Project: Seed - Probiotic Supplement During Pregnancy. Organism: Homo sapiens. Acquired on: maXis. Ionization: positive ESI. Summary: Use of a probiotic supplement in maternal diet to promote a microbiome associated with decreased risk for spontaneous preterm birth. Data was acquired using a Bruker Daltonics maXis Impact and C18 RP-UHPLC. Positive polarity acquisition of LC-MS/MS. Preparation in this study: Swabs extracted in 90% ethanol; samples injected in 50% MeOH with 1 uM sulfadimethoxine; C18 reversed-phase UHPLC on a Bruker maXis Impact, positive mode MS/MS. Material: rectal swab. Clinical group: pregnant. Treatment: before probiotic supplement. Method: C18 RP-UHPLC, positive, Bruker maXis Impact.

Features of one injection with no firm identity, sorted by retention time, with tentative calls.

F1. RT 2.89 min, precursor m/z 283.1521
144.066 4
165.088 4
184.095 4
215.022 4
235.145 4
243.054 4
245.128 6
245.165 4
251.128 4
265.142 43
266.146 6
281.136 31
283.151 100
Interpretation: Neutral losses: H2O to 265.142, CH4O to 251.128. Formula: undetermined. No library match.

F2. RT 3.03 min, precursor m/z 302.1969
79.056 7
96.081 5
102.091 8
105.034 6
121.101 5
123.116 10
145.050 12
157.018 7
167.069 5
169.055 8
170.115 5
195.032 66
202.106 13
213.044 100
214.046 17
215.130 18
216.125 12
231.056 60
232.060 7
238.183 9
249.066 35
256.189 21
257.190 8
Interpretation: The ion is C15H28NO5+. This scan alone may not settle the call. Some main peaks are unassigned, so the spectrum may be mixed.

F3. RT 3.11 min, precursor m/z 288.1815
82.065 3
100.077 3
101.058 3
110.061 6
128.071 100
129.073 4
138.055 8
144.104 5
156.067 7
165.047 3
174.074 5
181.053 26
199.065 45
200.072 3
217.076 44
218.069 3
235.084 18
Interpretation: Likely formula C14H25NO5 ([M+H]+, ion C14H26NO5+). Some main peaks are unassigned, so the spectrum may be mixed.

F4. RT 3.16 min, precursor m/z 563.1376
181.050 8 C9H9O4+
182.057 2
203.033 4
220.035 4
221.043 20
257.077 2 C13H14NaO4+
281.142 2 C15H21O5+
283.158 3
323.147 4
337.104 8
338.104 2
342.134 2
365.085 50
366.089 4
563.138 100 precursor
Interpretation: [M+Na]+ of C24H28O14; a weak lead is COc1cc(C(=O)OCC2OC(Oc3c(OC)cc(C(=O)O)cc3OC)C(O)C(O)C2O)cc(OC)c1O or something close to it. Class: Tannins. (p = 0.58).
Ranked candidates for C24H28O14 [M+Na]+: COc1cc(C(=O)OCC2OC(Oc3c(OC)cc(C(=O)O)cc3OC)C(O)C(O)C2O)cc(OC)c1O: 58%; COc1cc(C(=O)OCC2OC(OC(=O)c3cc(OC)c(O)c(OC)c3)C(O)C(O)C2O)cc(OC)c1O: 12%; something else: 30%

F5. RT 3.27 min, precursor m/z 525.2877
181.054 10
261.110 5
266.146 7
267.160 9
279.146 5 C12H23O7+
281.136 8
283.151 13
525.290 100 precursor
Interpretation: [M+Na]+ of C22H46O12, probably undecaethylene glycol, OCCOCCOCCOCCOCCOCCOCCOCCOCCOCCOCCO. Class: Organooxygen compounds. Another ion of the same compound would help confirm this. (p = 0.87)

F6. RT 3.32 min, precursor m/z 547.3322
87.044 16 C4H7O2+
89.060 100 C4H9O2+ (*CCOCCO)
90.064 6
123.042 7 C7H7O2+
133.087 84 C6H13O3+ (*CCOCCOCCO)
134.092 19
151.038 8 C8H7O3+
175.097 10 C8H15O4+
177.113 15 C8H17O4+ (*CCOCCOCCOCCO)
178.116 6
181.047 5
205.047 6
221.140 9 C10H21O5+ (*CCOCCOCCOCCOCCO)
233.081 13 C13H13O4+
249.115 6 C14H17O4+
265.148 6
267.161 6 C15H23O4+
291.124 5 C16H19O5+
307.154 8
337.106 43
338.110 6
365.133 8 C11H25O13+
526.297 5
545.201 34
Interpretation: [M+H]+ of C24H50O13, probably dodecaethylene glycol, OCCOCCOCCOCCOCCOCCOCCOCCOCCOCCOCCOCCO. Class: Organooxygen compounds. (p = 0.76).
Ranked candidates for C24H50O13 [M+H]+: dodecaethylene glycol, OCCOCCOCCOCCOCCOCCOCCOCCOCCOCCOCCOCCO: 76%; something else: 24%

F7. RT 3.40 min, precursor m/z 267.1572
79.056 1 C6H7+
96.046 1
109.066 1
129.070 1
173.099 1
205.126 1
248.129 1
248.163 2
249.147 17 C13H22NaO3+ loss of H2O
250.147 2
254.105 1
265.141 9
267.157 100 precursor
Interpretation: [M+Na]+ of C13H24O4; a weak lead is Brassylic acid, O=C(O)CCCCCCCCCCCC(=O)O or something close to it. (p = 0.53).
Ranked candidates for C13H24O4 [M+Na]+: Brassylic acid, O=C(O)CCCCCCCCCCCC(=O)O: 40%; 7-Megastigmene-3,5,6,9-tetraol, CC(O)C=CC1(O)C(C)(C)CC(O)CC1(C)O: 3%; something else: 57%

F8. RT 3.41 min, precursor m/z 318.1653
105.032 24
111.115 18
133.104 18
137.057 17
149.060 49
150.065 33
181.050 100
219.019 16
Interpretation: Ion formula probably C13H24N3O6+. This spectrum alone may not be enough to confirm it. Some main peaks are unassigned, so the spectrum may be mixed.

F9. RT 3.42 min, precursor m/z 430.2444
81.070 4
84.080 3
99.044 6 C5H7O2+
102.092 5 C5H12NO+
115.039 11 C5H7O3+ (*C(=O)CCC(=O)OC)
116.041 1
123.117 18 C9H15+
124.122 2
128.107 1
159.066 30 C7H11O4+ (*CCOC(=O)CCC(=O)OC)
160.067 3
176.091 4 C7H14NO4+
216.123 100 C10H18NO4+
217.126 13
218.127 2
242.139 6 C12H20NO4+
298.206 1
430.244 9 precursor
Interpretation: [M+H]+ of C21H35NO8, probably COC(=O)CCC(=O)OCCN1C(C)(C)CC(OC(=O)CCC(=O)OC)CC1(C)C. Class: Carboxylic acids and derivatives. (p = 0.78).
Ranked candidates for C21H35NO8 [M+H]+: COC(=O)CCC(=O)OCCN1C(C)(C)CC(OC(=O)CCC(=O)OC)CC1(C)C: 78%; something else: 22%

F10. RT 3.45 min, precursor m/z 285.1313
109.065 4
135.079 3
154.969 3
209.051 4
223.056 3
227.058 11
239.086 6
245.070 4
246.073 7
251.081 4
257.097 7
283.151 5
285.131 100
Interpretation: Ion formula probably C14H21O6+. This scan alone may not settle the call.

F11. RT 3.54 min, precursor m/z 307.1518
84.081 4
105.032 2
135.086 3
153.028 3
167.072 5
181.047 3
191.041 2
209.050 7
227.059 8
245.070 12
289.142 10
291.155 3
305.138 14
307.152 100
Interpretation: Neutral losses: H2O to 289.142. Fragments with one fitting formula: 84.081 C5H10N+. Commonly read as 84.081 (lysine or pipecolate immonium), though other structures fit. Formula: undetermined. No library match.

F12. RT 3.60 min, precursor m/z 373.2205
89.059 10 C4H9O2+
95.085 16 C7H11+
99.081 6 C6H11O+
107.050 10 C7H7O+
107.087 14 C8H11+
109.065 7 C7H9O+
109.101 72 C8H13+
111.079 8 C7H11O+
119.086 14 C9H11+
121.101 14 C9H13+
123.119 12
133.089 13
135.118 100 C10H15+
136.122 9
137.096 41 C9H13O+
138.103 10
149.134 7 C11H17+
151.110 13 C10H15O+
151.150 26 C11H19+
153.126 6 C10H17O+
165.165 13 C12H21+
175.149 43 C13H19+
176.152 8
177.113 8 C8H17O4+
193.160 83 C13H21O+
194.162 9
211.170 43 C13H23O2+
212.174 6
Interpretation: Likely formula C19H32O7 ([M+H]+, ion C19H33O7+). Class: Fatty Acyls. This scan alone may not settle the call. (p = 0.87).
Ranked candidates for C19H32O7 [M+H]+: CC1=CC(=O)CC(C)(C)C1CCC(C)OC1OC(CO)C(O)C(O)C1O: 10%; something else: 90%

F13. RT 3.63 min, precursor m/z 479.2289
107.050 100 C7H7O+
108.053 7
121.065 2
131.049 6 C9H7O+
133.066 32 C9H9O+
134.069 5
145.065 6 C10H9O+
147.080 10 C10H11O+
149.061 7 C9H9O2+
151.077 2
157.065 3
159.085 2
161.098 6 C11H13O+
171.080 3
173.060 5 C11H9O2+
173.096 1
187.112 35 C13H15O+
188.115 5
199.076 3
203.071 2
211.109 2
233.083 2
267.119 2
269.104 2
281.153 16 C19H21O2+
282.158 2
300.168 2
477.269 3
Interpretation: [M+H]+ of C25H34O9; a weak lead is OCC1OC(OC(CCc2ccc(O)cc2)CC(O)CCc2ccc(O)cc2)C(O)C(O)C1O or something close to it. (p = 0.59).
Ranked candidates for C25H34O9 [M+H]+: OCC1OC(OC(CCc2ccc(O)cc2)CC(O)CCc2ccc(O)cc2)C(O)C(O)C1O: 59%; OCC1OC(OC(CCCCc2ccc(O)c(O)c2)CCc2ccc(O)cc2)C(O)C(O)C1O: 5%; something else: 36%

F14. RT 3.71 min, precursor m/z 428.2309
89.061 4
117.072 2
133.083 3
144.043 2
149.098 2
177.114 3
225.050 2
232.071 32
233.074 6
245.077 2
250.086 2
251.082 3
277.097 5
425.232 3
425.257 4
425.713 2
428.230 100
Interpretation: Fragments with one fitting formula: 89.061 C4H9O2+. Formula: undetermined. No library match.

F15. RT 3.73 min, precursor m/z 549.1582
181.051 4 C9H9O4+
182.052 1
183.055 1
191.029 1
192.039 2
193.046 1
206.052 1
207.064 1
220.036 3
221.040 1
233.080 9
234.077 1
249.043 1
263.056 1
267.052 2
279.048 1
337.105 60 C18H18NaO5+
337.204 1
338.109 11
339.111 3
339.147 1
349.084 1
365.085 2
365.135 1
519.112 1
534.129 2
535.126 1
549.158 100 precursor
Interpretation: [M+Na]+ of C24H30O13; a weak lead is COc1cc(C(=O)OCC2OC(Oc3cc(OC)c(OC)c(OC)c3)C(O)C(O)C2O)cc(OC)c1O or something close to it. Another ion of the same compound would help confirm this. (p = 0.52)

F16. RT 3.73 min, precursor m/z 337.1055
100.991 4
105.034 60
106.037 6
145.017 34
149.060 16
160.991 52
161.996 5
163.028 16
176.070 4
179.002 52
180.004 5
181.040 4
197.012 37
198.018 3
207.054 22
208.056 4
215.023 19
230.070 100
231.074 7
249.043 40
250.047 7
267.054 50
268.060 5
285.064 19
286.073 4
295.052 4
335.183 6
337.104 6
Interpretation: Ion formula probably C18H18NaO5+. This spectrum alone may not be enough to confirm it. Some main peaks are unassigned, so the spectrum may be mixed.

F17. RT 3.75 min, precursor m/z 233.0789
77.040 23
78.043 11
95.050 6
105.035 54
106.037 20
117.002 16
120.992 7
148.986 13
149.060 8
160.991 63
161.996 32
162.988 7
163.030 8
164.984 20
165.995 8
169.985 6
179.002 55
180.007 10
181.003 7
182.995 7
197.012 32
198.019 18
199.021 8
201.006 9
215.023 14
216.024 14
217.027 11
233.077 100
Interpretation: The ion is C11H14NaO4+. Some main peaks are unassigned, so the spectrum may be mixed.

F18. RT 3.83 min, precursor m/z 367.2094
105.033 6
125.097 3
153.091 3
163.075 3
167.071 10 C9H11O3+
175.076 4
181.053 3
187.076 4
195.098 6 C9H16NaO3+
199.064 4
205.085 8 C10H14NaO3+
211.063 4
222.121 5
229.074 5
233.113 9 C12H18NaO3+
234.120 3
249.148 6
251.092 5 C11H16NaO5+
251.126 100 C12H20NaO4+
252.129 8
265.141 7 C13H22NaO4+
293.137 9 C14H22NaO5+ loss of C4H10O
309.166 10 C15H26NaO5+ loss of C3H6O
349.200 25 C18H30NaO5+ loss of H2O
350.201 4
365.139 16
365.193 32
367.209 77 precursor
Interpretation: Ion formula probably C18H32NaO6+. (p = 0.51)

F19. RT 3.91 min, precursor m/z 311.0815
65.040 1
92.050 22 C6H6N+ (*c1ccc(N)cc1)
93.055 2
108.045 40 C6H6NO+
109.048 3
110.060 2
124.051 2
125.058 2
126.067 1
127.051 5 C5H7N2O2+
141.054 5 C7H9O3+
154.061 11 C6H8N3O2+ (*Nc1cc(OC)nc(OC)n1)
155.069 8
156.012 38 C6H6NO2S+ (*S(=O)(=O)c1ccc(N)cc1)
156.077 100 C6H10N3O2+ (*Nc1cc(OC)nc(OC)n1)
157.014 2
157.049 2
157.081 6
173.059 9
218.023 9 C6H8N3O4S+ (*S(=O)(=O)Nc1cc(OC)nc(OC)n1)
230.081 5
245.104 10 C12H13N4O2+ loss of H2O2S
246.105 1
311.081 17 precursor
Interpretation: [M+H]+ of C12H14N4O4S, probably Sulfadimethoxine, COc1cc(NS(=O)(=O)c2ccc(N)cc2)nc(OC)n1. Class: Benzene and substituted derivatives. (p = 0.79).
Ranked candidates for C12H14N4O4S [M+H]+: Sulfadimethoxine, COc1cc(NS(=O)(=O)c2ccc(N)cc2)nc(OC)n1: 79%; sulphamoprine, COc1cc(OC)nc(NS(=O)(=O)c2ccc(N)cc2)n1: 9%; Sulfadoxine, COc1ncnc(NS(=O)(=O)c2ccc(N)cc2)c1OC: 5%; something else: 7%
